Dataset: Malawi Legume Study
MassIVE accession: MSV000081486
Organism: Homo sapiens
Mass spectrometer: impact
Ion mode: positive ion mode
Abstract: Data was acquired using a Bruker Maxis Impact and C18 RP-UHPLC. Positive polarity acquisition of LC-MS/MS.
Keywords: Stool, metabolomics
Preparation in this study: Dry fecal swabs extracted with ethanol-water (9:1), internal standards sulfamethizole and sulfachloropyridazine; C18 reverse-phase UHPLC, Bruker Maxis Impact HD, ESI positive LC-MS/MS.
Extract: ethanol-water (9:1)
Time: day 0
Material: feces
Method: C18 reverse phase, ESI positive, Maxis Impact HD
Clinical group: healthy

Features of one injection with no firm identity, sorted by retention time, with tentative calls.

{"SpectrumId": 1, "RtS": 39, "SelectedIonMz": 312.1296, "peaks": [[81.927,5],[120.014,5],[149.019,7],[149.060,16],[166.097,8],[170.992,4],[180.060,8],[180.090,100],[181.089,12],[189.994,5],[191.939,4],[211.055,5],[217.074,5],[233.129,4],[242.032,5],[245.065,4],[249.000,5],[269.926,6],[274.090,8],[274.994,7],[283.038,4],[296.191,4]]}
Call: Likely formula C12H17N5O5 ([M+H]+, ion C12H18N5O5+). This scan alone may not settle the call. (p = 0.73).
Fragment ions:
- 245.065 C11H9N4O3+
- 166.097 C8H12N3O+
- 149.060 C9H9O2+
- 149.019 C3H5N2O5+
Chance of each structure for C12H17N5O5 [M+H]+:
- N2,N2-Dimethylguanosine, CN(C)c1nc2c(ncn2C2OC(CO)C(O)C2O)c(=O)[nH]1 (35%)
- none of these (65%)

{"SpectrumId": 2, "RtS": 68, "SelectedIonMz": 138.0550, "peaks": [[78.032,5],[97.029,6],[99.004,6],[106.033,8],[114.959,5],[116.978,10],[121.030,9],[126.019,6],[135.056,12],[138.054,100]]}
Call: Composition C7H8NO2+; not identified further.

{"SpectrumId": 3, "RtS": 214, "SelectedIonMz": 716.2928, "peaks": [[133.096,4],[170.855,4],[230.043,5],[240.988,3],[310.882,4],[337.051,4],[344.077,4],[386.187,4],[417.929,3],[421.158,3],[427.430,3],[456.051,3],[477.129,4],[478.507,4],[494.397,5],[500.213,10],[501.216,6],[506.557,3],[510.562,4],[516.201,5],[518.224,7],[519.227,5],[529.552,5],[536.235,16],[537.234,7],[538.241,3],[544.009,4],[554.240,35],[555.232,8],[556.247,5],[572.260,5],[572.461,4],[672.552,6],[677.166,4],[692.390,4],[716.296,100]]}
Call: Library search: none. Candidate ion formulas, none certain: C36H46NO14+, score 0.19. Neutral losses: C6H10O5 to 554.240. Fragments with one fitting formula: 133.096 C5H13N2O2+.

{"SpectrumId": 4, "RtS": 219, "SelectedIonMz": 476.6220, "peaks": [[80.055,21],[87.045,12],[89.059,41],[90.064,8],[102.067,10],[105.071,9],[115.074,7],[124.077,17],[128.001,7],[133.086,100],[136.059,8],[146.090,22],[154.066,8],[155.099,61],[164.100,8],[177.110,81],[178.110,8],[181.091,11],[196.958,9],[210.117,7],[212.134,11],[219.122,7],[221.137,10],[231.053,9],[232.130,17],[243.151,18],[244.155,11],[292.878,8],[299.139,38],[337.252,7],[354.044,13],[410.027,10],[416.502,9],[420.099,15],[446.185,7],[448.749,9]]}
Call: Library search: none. No formula scored well. Fragments with one fitting formula: 124.077 C7H10NO+, 105.071 C8H9+, 89.059 C4H9O2+, 87.045 C4H7O2+.

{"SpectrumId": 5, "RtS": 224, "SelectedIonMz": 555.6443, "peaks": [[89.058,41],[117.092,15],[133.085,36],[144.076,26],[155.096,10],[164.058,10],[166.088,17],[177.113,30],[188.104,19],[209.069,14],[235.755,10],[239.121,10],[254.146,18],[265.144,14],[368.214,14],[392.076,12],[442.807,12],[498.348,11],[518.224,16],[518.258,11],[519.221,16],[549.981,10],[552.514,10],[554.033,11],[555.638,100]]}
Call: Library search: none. No formula scored well. Fragments with one fitting formula: 117.092 C6H13O2+, 89.058 C4H9O2+.

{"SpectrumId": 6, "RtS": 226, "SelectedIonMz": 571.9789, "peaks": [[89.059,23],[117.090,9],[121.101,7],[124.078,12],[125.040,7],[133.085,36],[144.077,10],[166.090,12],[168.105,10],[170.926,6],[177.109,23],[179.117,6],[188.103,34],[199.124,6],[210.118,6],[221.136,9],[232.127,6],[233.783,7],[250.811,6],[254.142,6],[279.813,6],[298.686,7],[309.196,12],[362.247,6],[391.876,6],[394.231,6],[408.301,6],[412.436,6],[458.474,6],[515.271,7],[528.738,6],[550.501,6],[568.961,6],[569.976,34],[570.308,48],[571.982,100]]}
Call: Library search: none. No formula scored well. Fragments with one fitting formula: 121.101 C9H13+, 89.059 C4H9O2+.

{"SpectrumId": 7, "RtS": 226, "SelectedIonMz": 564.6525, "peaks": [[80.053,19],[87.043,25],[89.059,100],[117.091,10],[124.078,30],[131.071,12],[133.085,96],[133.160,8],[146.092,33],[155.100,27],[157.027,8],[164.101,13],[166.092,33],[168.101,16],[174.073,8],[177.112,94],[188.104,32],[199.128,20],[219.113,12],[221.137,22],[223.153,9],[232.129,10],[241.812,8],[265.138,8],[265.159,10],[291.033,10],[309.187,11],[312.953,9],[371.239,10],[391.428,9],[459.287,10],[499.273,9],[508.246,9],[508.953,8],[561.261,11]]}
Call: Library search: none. No formula scored well. Fragments with one fitting formula: 89.059 C4H9O2+, 87.043 C4H7O2+.

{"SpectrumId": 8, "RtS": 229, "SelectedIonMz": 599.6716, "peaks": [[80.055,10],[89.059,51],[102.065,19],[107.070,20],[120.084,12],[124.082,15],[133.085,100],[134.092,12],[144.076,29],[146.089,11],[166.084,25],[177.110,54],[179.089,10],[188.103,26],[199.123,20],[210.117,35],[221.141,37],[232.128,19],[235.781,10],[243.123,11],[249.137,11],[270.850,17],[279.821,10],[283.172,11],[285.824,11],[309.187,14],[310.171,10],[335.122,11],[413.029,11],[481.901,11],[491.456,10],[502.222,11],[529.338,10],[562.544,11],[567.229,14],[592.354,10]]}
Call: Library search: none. No formula scored well. Fragments with one fitting formula: 144.076 C5H10N3O2+, 107.070 C4H11O3+, 102.065 C3H8N3O+, 89.059 C4H9O2+.

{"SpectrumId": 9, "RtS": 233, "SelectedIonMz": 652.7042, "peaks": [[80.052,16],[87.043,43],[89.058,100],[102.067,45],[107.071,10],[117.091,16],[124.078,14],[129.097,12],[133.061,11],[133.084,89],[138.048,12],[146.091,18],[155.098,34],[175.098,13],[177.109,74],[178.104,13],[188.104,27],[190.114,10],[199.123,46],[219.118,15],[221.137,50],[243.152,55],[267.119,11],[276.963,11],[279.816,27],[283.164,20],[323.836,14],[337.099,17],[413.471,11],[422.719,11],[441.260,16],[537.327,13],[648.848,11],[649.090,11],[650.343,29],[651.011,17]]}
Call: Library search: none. No formula scored well. Fragments with one fitting formula: 107.071 C4H11O3+, 89.058 C4H9O2+, 87.043 C4H7O2+.

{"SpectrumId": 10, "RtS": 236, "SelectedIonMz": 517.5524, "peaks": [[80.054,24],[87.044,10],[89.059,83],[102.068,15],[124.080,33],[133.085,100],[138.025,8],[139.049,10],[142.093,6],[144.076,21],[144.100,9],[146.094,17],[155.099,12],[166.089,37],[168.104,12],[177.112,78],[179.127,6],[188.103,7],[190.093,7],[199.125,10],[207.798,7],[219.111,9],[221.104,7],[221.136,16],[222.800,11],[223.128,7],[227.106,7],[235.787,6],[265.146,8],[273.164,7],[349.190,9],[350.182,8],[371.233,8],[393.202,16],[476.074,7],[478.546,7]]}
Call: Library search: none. No formula scored well. Fragments with one fitting formula: 144.076 C5H10N3O2+, 89.059 C4H9O2+, 87.044 C4H7O2+.

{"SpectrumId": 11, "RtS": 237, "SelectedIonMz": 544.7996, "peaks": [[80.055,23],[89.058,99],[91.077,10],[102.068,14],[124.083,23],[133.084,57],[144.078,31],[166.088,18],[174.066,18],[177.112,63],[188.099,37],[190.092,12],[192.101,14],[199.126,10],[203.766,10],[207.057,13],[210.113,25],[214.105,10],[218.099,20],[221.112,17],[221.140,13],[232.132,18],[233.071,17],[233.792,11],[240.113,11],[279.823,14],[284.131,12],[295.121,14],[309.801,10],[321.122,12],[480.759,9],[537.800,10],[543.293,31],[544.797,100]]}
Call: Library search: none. No formula scored well. Fragments with one fitting formula: 166.088 C9H12NO2+, 91.077 C4H11O2+.

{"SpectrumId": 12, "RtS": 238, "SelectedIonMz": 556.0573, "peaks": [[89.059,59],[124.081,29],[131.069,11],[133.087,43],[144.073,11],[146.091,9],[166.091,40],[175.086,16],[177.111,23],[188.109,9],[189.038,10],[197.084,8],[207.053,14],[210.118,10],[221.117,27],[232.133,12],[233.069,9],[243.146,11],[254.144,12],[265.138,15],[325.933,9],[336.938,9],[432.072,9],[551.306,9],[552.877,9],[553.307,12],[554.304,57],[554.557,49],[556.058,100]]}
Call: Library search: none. No formula scored well. Fragments with one fitting formula: 146.091 C5H12N3O2+, 89.059 C4H9O2+.

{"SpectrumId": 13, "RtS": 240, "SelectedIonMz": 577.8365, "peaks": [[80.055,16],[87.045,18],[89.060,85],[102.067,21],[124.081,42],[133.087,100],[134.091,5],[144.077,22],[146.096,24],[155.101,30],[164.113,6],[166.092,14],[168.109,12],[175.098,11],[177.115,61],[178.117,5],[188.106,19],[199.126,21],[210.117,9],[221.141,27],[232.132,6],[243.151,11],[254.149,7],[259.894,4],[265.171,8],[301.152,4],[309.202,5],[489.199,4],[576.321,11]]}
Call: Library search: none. No formula scored well. Fragments with one fitting formula: 89.060 C4H9O2+, 87.045 C4H7O2+.

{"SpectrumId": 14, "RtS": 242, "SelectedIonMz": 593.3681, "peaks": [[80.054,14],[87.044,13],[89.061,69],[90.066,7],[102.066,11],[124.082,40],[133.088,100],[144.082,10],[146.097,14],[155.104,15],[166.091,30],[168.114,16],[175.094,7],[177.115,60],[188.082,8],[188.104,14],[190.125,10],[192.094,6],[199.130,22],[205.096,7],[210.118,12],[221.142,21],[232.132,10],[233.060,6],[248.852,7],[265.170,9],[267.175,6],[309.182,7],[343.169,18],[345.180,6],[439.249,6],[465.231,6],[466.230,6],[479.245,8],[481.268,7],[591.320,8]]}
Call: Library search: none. No formula scored well. Fragments with one fitting formula: 146.097 C10H12N+, 144.082 C10H10N+, 89.061 C4H9O2+, 87.044 C4H7O2+.

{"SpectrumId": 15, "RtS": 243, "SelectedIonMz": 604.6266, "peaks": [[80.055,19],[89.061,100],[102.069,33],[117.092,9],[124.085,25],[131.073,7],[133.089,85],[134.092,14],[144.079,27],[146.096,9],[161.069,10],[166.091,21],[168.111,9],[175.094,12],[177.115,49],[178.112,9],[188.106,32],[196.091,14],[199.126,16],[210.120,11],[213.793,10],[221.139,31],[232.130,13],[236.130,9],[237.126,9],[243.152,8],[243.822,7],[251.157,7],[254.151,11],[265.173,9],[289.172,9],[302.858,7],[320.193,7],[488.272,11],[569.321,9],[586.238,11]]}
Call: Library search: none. No formula scored well. Fragments with one fitting formula: 117.092 C6H13O2+.
